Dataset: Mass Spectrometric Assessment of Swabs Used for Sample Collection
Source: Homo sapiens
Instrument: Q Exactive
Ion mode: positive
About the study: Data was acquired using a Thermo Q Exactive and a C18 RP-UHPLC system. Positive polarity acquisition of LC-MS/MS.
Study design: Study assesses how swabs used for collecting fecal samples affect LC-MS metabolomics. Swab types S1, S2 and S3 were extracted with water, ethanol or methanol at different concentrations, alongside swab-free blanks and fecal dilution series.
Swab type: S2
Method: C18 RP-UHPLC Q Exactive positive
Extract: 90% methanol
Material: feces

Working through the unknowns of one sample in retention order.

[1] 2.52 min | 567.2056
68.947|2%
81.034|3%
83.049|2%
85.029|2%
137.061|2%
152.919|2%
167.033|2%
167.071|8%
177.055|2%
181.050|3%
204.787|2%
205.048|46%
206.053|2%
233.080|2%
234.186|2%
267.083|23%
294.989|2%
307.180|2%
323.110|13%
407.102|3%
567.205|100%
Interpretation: Low-mass fragments fit 85.029 C4H5O2+, 81.034 C5H5O+. No formula scored well. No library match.

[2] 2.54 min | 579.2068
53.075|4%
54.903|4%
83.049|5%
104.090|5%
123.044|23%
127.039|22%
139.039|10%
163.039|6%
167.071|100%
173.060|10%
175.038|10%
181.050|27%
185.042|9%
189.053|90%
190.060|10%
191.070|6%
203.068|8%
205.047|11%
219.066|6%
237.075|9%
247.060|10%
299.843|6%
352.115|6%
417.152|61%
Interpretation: The ion is C28H35O13+. A better scan would help confirm this. (p = 0.95).
Fragment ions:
- 83.049 C5H7O+
- 123.044 C7H7O2+
- 127.039 C6H7O3+
- 139.039 C7H7O3+
- 163.039 C9H7O3+
- 167.071 C9H11O3+
- 173.060 C11H9O2+
- 181.050 C9H9O4+
- 191.070 C11H11O3+
- 219.066 C12H11O4+
- 247.060 C13H11O5+
Structure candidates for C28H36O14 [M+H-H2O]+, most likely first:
- COc1cc(C2OCC3(OC4OC(CO)C(O)C(O)C4O)C(c4cc(OC)c(O)c(OC)c4)OCC23)cc(OC)c1O, p=0.12
- something else, p=0.88

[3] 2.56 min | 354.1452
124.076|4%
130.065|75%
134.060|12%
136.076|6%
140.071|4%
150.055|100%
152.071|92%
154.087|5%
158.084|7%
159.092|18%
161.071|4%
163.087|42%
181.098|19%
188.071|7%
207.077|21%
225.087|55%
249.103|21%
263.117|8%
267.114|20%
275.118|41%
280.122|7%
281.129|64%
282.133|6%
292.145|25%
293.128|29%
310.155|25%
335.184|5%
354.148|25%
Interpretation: C19H20N3O4+; most likely C19H19N3O4 as [M+H]+. No structure assigned. (p = 0.87).
Fragment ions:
- 124.076 C7H10NO+
- 130.065 C9H8N+
- 134.060 C8H8NO+
- 136.076 C8H10NO+
- 140.071 C7H10NO2+
- 150.055 C8H8NO2+
- 152.071 C8H10NO2+
- 154.087 C8H12NO2+
- 159.092 C10H11N2+ (loss of C9H9NO4)
- 161.071 C9H9N2O+ (loss of C10H11NO3)
- 163.087 C9H11N2O+ (loss of C10H9NO3)
- 181.098 C9H13N2O2+ (loss of C10H7NO2)
- 188.071 C11H10NO2+ (loss of C8H10N2O2)
- 207.077 C10H11N2O3+ (loss of C9H9NO)
- 225.087 C10H13N2O4+ (loss of C9H7N)
- 249.103 C16H13N2O+ (loss of C3H7NO3)
- 263.117 C17H15N2O+ (loss of C2H5NO3)
- 267.114 C16H15N2O2+ (loss of C3H5NO2)
- 275.118 C18H15N2O+ (loss of CH5NO3)
- 281.129 C17H17N2O2+ (loss of C2H3NO2)
- 292.145 C18H18N3O+ (loss of CH2O3)
- 293.128 C18H17N2O2+ (loss of CH3NO2)
- 310.155 C18H20N3O2+ (loss of CO2)
- 354.148 precursor
Structure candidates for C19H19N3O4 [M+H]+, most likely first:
- Cc1ncc(CO)c(C2NC(C(=O)O)Cc3c2[nH]c2ccccc32)c1O, p=0.46
- Cc1ncc(CO)c(C=NC(Cc2c[nH]c3ccccc23)C(=O)O)c1O, p=0.09
- O=C(O)C1=CC(=CC=NC(Cc2c[nH]c3ccccc23)C(=O)O)CCN1, p=0.03
- something else, p=0.42
